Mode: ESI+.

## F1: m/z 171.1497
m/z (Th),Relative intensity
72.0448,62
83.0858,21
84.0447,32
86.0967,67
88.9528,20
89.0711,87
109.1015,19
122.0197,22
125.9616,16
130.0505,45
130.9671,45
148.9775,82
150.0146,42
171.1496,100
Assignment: Best ion formula, uncertain: C9H19N2O+. This scan alone may not settle the call. tR 150 s.

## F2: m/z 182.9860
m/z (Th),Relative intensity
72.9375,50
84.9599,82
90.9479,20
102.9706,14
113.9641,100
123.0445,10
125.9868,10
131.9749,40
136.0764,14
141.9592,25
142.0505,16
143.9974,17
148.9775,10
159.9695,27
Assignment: Likely inorganic or metal-containing ion. Estimated probability 0.80. tR 147 s.

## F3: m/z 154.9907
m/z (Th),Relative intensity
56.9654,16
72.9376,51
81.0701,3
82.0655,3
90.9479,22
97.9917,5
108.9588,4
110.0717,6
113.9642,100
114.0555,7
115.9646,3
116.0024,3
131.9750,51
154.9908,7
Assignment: Likely inorganic or metal-containing ion. Estimated probability 0.80. tR 107 s.

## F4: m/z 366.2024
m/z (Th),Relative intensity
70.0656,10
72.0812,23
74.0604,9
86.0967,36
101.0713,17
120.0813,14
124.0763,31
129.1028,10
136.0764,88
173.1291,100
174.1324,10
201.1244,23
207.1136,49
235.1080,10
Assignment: Tentatively Thr-Val-Phe, CC(C)C(NC(=O)C(N)C(C)O)C(=O)NC(Cc1ccccc1)C(=O)O or a related isomer (C18H27N3O5, [M+H]+). Estimated probability 0.58. tR 123 s.
Possible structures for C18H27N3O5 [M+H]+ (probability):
- Thr-Val-Phe, CC(C)C(NC(=O)C(N)C(C)O)C(=O)NC(Cc1ccccc1)C(=O)O: 0.58
- Val-Thr-Phe, CC(C)C(N)C(=O)NC(C(=O)NC(Cc1ccccc1)C(=O)O)C(C)O: 0.03
- none of these: 0.39
Annotated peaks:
- 70.0656 C4H8N+
- 72.0812 C4H10N+
- 74.0604 C3H8NO+
- 86.0967 C5H12N+
- 101.0713 C4H9N2O+
- 120.0813 C8H10N+
- 124.0763 C7H10NO+
- 129.1028 C6H13N2O+
- 136.0764 C8H10NO+
- 173.1291 C8H17N2O2+
- 201.1244 C9H17N2O3+
- 207.1136 C11H15N2O2+
- 235.1080 C12H15N2O3+

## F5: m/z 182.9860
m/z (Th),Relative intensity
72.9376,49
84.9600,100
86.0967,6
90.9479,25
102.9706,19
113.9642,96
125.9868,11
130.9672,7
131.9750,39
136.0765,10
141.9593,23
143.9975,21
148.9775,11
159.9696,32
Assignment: Likely inorganic or metal-containing ion. Estimated probability 0.80. tR 108 s.

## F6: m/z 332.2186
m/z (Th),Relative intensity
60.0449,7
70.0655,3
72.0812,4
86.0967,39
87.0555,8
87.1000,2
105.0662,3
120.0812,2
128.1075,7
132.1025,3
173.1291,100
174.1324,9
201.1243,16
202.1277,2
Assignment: Tentatively Ser-Ile-Leu, CCC(C)C(NC(=O)C(N)CO)C(=O)NC(CC(C)C)C(=O)O or a related isomer (C15H29N3O5, [M+H]+). Class: Carboxylic acids and derivatives. Estimated probability 0.51. tR 129 s.
Possible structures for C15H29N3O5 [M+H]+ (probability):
- Ser-Ile-Ile, CCC(C)C(NC(=O)C(NC(=O)C(N)CO)C(C)CC)C(=O)O: 0.16
- Ser-Ile-Leu, CCC(C)C(NC(=O)C(N)CO)C(=O)NC(CC(C)C)C(=O)O: 0.10
- Ser-Leu-Leu, CC(C)CC(NC(=O)C(CC(C)C)NC(=O)C(N)CO)C(=O)O: 0.04
- Ser-Leu-Ile, CCC(C)C(NC(=O)C(CC(C)C)NC(=O)C(N)CO)C(=O)O: 0.04
- none of these: 0.66
Annotated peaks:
- 60.0449 C2H6NO+
- 72.0812 C4H10N+
- 86.0967 C5H12N+
- 87.0555 C3H7N2O+
- 128.1075 C7H14NO+
- 173.1291 C8H17N2O2+
- 201.1243 C9H17N2O3+

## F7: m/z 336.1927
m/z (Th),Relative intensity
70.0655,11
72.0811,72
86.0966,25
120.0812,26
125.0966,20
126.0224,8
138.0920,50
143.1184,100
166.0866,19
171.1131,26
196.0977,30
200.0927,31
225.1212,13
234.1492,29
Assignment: Tentatively Ala-Val-Phe, CC(N)C(=O)NC(C(=O)NC(Cc1ccccc1)C(=O)O)C(C)C or a related isomer (C17H25N3O4, [M+H]+). Estimated probability 0.51. tR 127 s.
Possible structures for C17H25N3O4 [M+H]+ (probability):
- Ala-Val-Phe, CC(N)C(=O)NC(C(=O)NC(Cc1ccccc1)C(=O)O)C(C)C: 0.11
- Gly-Leu-Phe, CC(C)CC(NC(=O)CN)C(=O)NC(Cc1ccccc1)C(=O)O: 0.10
- none of these: 0.79
Annotated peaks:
- 70.0655 C4H8N+
- 72.0811 C4H10N+
- 86.0966 C5H12N+
- 120.0812 C8H10N+
- 125.0966 C8H13O+
- 138.0920 C8H12NO+
- 143.1184 C7H15N2O+
- 166.0866 C9H12NO2+
- 171.1131 C8H15N2O2+
- 196.0977 C10H14NO3+
- 200.0927 C9H14NO4+
- 234.1492 C14H20NO2+

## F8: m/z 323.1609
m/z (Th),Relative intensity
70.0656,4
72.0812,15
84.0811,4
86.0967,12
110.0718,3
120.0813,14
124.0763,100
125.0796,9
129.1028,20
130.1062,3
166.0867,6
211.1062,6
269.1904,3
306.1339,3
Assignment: Tentative formulas, best first: C16H23N2O5+, score 0.88. The first would be C16H22N2O5 as [M+H]+. Under C16H23N2O5+: fragment formulas: 166.0867 C9H12NO2+, 129.1028 C6H13N2O+, 124.0763 C7H10NO+, 120.0813 C8H10N+, 86.0967 C5H12N+, 84.0811 C5H10N+, 72.0812 C4H10N+, 70.0656 C4H8N+. Losses from the precursor: C8H13NO5 to 120.0813. tR 125 s.

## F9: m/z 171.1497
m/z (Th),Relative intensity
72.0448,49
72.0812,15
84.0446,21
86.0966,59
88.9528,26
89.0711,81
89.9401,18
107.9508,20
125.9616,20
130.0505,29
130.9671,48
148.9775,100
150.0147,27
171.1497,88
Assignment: Best ion formula, uncertain: C9H19N2O+. This scan alone may not settle the call. Much of the strong signal is not assigned to this ion. tR 123 s.

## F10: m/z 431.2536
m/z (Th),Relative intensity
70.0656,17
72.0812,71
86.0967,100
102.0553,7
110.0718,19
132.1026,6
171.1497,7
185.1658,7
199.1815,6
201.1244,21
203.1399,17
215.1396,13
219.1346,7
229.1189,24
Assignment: Tentative formulas, best first: C24H35N2O5+, score 0.12. Low-mass fragments fit 171.1497 C9H19N2O+, 132.1026 C6H14NO2+, 110.0718 C5H8N3+, 102.0553 C4H8NO2+, 86.0967 C5H12N+, 72.0812 C4H10N+, 70.0656 C4H8N+. Possible markers: 110.0718 (histidine immonium), 86.0967 (leucine or isoleucine immonium), 70.0656 (proline immonium). tR 108 s.

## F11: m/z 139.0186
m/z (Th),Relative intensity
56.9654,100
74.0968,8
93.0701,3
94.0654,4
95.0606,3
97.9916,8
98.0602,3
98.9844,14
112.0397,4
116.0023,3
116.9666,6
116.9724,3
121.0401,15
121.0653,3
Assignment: Probably not a sample metabolite as such: calcium adduct ion, CaC4H7N2O+. Estimated probability 0.55. tR 131 s.

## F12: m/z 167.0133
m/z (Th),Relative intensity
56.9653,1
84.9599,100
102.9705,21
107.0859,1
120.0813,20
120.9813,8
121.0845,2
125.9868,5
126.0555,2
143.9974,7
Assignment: Probably not a sample metabolite as such: calcium adduct ion, CaC5H7N2O2+. Estimated probability 0.86. tR 132 s.

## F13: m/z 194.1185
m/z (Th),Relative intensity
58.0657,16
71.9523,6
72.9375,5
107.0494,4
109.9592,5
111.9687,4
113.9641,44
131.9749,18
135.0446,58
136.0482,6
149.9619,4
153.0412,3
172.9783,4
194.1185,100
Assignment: Likely formula C11H15NO2 ([M+H]+, ion C11H16NO2+). Estimated probability 0.72. tR 119 s.
Annotated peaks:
- 58.0657 C3H8N+
- 107.0494 C7H7O+ loss of C4H9NO
- 135.0446 C8H7O2+ loss of C3H9N
- 194.1185 precursor

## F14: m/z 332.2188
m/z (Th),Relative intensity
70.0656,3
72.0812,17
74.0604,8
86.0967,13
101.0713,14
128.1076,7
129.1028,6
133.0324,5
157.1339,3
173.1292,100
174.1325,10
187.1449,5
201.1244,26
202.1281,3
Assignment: Likely formula C15H29N3O5 ([M+H]+, ion C15H30N3O5+). Estimated probability 0.97. tR 107 s.
Possible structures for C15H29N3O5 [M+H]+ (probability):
- Thr-Val-Leu, CC(C)CC(NC(=O)C(NC(=O)C(N)C(C)O)C(C)C)C(=O)O: 0.20
- Thr-Val-Ile, CCC(C)C(NC(=O)C(NC(=O)C(N)C(C)O)C(C)C)C(=O)O: 0.14
- none of these: 0.66
Annotated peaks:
- 72.0812 C4H10N+
- 74.0604 C3H8NO+
- 86.0967 C5H12N+
- 101.0713 C4H9N2O+
- 128.1076 C7H14NO+
- 129.1028 C6H13N2O+
- 173.1292 C8H17N2O2+
- 187.1449 C9H19N2O2+
- 201.1244 C9H17N2O3+

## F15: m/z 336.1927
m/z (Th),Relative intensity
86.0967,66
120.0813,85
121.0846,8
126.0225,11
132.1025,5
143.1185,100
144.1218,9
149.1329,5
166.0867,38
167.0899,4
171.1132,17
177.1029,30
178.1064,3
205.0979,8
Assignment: Tentatively Gly-Leu-Phe, CC(C)CC(NC(=O)CN)C(=O)NC(Cc1ccccc1)C(=O)O or a related isomer (C17H25N3O4, [M+H]+). Estimated probability 0.52. tR 152 s.
Possible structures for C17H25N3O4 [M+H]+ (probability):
- Gly-Leu-Phe, CC(C)CC(NC(=O)CN)C(=O)NC(Cc1ccccc1)C(=O)O: 0.29
- Gly-Phe-Leu, CC(C)CC(NC(=O)C(Cc1ccccc1)NC(=O)CN)C(=O)O: 0.05
- Gly-Phe-Ile, CCC(C)C(NC(=O)C(Cc1ccccc1)NC(=O)CN)C(=O)O: 0.05
- Gly-Ile-Phe, CCC(C)C(NC(=O)CN)C(=O)NC(Cc1ccccc1)C(=O)O: 0.05
- none of these: 0.56
Annotated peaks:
- 86.0967 C5H12N+
- 120.0813 C8H10N+
- 132.1025 C6H14NO2+
- 143.1185 C7H15N2O+
- 149.1329 C11H17+
- 166.0867 C9H12NO2+
- 171.1132 C8H15N2O2+
- 177.1029 C10H13N2O+
- 205.0979 C11H13N2O2+

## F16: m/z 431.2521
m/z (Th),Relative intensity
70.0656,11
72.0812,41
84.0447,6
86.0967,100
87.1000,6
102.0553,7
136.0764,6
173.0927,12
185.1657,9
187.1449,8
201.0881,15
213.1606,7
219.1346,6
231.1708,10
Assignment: Tentatively CCC(C)C(N)C(=O)NC(C)C(=O)NC(C(=O)NC(CCC(=O)O)C(=O)O)C(C)C or a related isomer (C19H34N4O7, [M+H]+). Estimated probability 0.51. tR 119 s.
Annotated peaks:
- 70.0656 C4H8N+
- 72.0812 C4H10N+
- 84.0447 C4H6NO+
- 86.0967 C5H12N+
- 102.0553 C4H8NO2+
- 136.0764 C8H10NO+
- 173.0927 C7H13N2O3+
- 185.1657 C10H21N2O+
- 187.1449 C9H19N2O2+
- 201.0881 C8H13N2O4+
- 213.1606 C11H21N2O2+
- 219.1346 C9H19N2O4+
- 231.1708 C11H23N2O3+

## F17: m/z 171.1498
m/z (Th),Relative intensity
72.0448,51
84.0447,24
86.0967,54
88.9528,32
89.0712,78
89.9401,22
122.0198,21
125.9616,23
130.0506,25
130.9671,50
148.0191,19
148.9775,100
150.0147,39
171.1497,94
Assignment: Best ion formula, uncertain: C9H19N2O+. This scan alone may not settle the call. Much of the strong signal is not assigned to this ion. tR 112 s.

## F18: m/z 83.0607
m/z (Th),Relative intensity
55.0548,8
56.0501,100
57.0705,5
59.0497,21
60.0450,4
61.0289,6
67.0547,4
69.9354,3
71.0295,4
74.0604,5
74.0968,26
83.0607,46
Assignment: [M+H]+ of C4H6N2; best candidate, uncertain: Fomepizole, Cc1cn[nH]c1. Estimated probability 0.63. tR 117 s.
Possible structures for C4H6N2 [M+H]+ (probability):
- Fomepizole, Cc1cn[nH]c1: 0.63
- 4-methylimidazole, Cc1cnc[nH]1: 0.06
- none of these: 0.31
Annotated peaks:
- 56.0501 C3H6N+ loss of HCN
- 83.0607 precursor

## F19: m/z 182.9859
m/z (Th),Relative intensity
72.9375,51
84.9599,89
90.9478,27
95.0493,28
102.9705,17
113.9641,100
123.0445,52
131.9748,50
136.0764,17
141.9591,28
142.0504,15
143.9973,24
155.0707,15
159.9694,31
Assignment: Likely inorganic or metal-containing ion. Estimated probability 0.80. tR 136 s.

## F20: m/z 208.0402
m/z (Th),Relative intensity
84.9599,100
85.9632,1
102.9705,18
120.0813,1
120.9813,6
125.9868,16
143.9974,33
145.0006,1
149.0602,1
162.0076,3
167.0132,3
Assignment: Probably not a sample metabolite as such: calcium adduct ion, CaC7H10N3O2+. Estimated probability 0.80. tR 118 s.

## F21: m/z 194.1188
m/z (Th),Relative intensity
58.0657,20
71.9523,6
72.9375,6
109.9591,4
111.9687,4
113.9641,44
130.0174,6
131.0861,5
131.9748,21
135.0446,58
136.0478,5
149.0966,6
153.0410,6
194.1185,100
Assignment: [M]+ of C11H16NO2; best candidate, uncertain: (4-carboxyphenyl)methyl-trimethylazanium, C[N+](C)(C)Cc1ccc(C(=O)O)cc1. Estimated probability 0.58. tR 132 s.
Possible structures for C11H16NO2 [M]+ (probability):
- (4-carboxyphenyl)methyl-trimethylazanium, C[N+](C)(C)Cc1ccc(C(=O)O)cc1: 0.58
- none of these: 0.42
Annotated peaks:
- 58.0657 C3H8N+
- 131.0861 C10H11+ loss of CH5NO2
- 135.0446 C8H7O2+ loss of C3H9N
- 149.0966 C10H13O+ loss of CH3NO
- 194.1185 precursor

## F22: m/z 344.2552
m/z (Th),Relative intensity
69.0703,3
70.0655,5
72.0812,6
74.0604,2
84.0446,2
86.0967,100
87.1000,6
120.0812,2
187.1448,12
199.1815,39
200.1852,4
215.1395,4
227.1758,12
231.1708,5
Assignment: Tentatively Leu-Ile-Val, CCC(C)C(NC(=O)C(N)CC(C)C)C(=O)NC(C(=O)O)C(C)C or a related isomer (C17H33N3O4, [M+H]+). Estimated probability 0.52. tR 131 s.
Possible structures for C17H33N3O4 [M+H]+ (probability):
- Leu-Leu-Val, CC(C)CC(N)C(=O)NC(CC(C)C)C(=O)NC(C(=O)O)C(C)C: 0.05
- Ile-Leu-Val, CCC(C)C(N)C(=O)NC(CC(C)C)C(=O)NC(C(=O)O)C(C)C: 0.03
- Leu-Ile-Val, CCC(C)C(NC(=O)C(N)CC(C)C)C(=O)NC(C(=O)O)C(C)C: 0.03
- none of these: 0.89
Annotated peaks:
- 70.0655 C4H8N+
- 72.0812 C4H10N+
- 86.0967 C5H12N+
- 187.1448 C9H19N2O2+
- 199.1815 C11H23N2O+
- 227.1758 C12H23N2O2+
- 231.1708 C11H23N2O3+

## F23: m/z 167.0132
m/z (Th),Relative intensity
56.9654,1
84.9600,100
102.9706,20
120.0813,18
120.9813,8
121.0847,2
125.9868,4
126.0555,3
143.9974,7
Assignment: Probably not a sample metabolite as such: calcium adduct ion, CaC5H7N2O2+. Estimated probability 0.86. tR 143 s.

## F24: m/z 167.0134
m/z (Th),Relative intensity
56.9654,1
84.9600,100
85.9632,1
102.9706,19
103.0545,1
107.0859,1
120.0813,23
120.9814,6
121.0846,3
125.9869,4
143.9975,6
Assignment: Probably not a sample metabolite as such: calcium adduct ion, CaC5H7N2O2+. Estimated probability 0.86. tR 110 s.

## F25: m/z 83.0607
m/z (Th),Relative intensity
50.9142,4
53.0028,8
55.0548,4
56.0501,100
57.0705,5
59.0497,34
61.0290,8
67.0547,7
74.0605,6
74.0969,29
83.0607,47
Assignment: [M+H]+ of C4H6N2; best candidate, uncertain: Fomepizole, Cc1cn[nH]c1. Estimated probability 0.62. tR 150 s.
Possible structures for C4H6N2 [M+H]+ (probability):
- Fomepizole, Cc1cn[nH]c1: 0.62
- 4-methylimidazole, Cc1cnc[nH]1: 0.06
- none of these: 0.32
Annotated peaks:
- 56.0501 C3H6N+ loss of HCN
- 83.0607 precursor

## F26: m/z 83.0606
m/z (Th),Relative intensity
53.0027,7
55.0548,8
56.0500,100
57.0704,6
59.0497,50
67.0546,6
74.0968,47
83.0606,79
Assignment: [M+H]+ of C4H6N2; best candidate, uncertain: Fomepizole, Cc1cn[nH]c1. Estimated probability 0.63. tR 139 s.
Possible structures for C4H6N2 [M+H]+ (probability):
- Fomepizole, Cc1cn[nH]c1: 0.63
- 4-methylimidazole, Cc1cnc[nH]1: 0.06
- none of these: 0.31
Annotated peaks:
- 56.0500 C3H6N+ loss of HCN
- 83.0606 precursor

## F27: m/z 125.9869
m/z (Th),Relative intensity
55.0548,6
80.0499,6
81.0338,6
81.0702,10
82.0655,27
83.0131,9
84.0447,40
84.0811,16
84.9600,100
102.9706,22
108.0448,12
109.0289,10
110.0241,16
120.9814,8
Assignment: No annotation. tR 109 s.

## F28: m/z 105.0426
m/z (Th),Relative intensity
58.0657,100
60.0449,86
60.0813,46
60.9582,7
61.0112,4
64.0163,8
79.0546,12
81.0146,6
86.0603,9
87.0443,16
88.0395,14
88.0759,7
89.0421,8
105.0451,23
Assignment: The ion is C4H6N2Na+. This ion alone may not settle the call. tR 127 s.

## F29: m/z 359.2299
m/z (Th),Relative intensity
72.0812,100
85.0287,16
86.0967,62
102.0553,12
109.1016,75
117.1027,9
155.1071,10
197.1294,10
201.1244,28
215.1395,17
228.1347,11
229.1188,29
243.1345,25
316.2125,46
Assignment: Likely formula C16H30N4O5 ([M+H]+, ion C16H31N4O5+). Estimated probability 0.79. tR 116 s.
Possible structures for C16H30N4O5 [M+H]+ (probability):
- Val-Gln-Leu, CC(C)CC(NC(=O)C(CCC(N)=O)NC(=O)C(N)C(C)C)C(=O)O: 0.15
- CCCC(NC(=O)C(CCC(=O)O)NC(=O)C(N)C(C)CC)C(N)=O (in silico): 0.03
- none of these: 0.82
Annotated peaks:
- 72.0812 C4H10N+
- 85.0287 C4H5O2+
- 86.0967 C5H12N+
- 102.0553 C4H8NO2+
- 109.1016 C8H13+
- 117.1027 C5H13N2O+
- 155.1071 C9H15O2+
- 197.1294 C10H17N2O2+
- 201.1244 C9H17N2O3+
- 215.1395 C10H19N2O3+
- 228.1347 C10H18N3O3+
- 229.1188 C10H17N2O4+
- 243.1345 C11H19N2O4+

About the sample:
Source: Mus musculus
MS platform: Q Exactive
Material: feces
Study: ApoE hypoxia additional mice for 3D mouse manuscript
Tags: bile acids, murine
Repository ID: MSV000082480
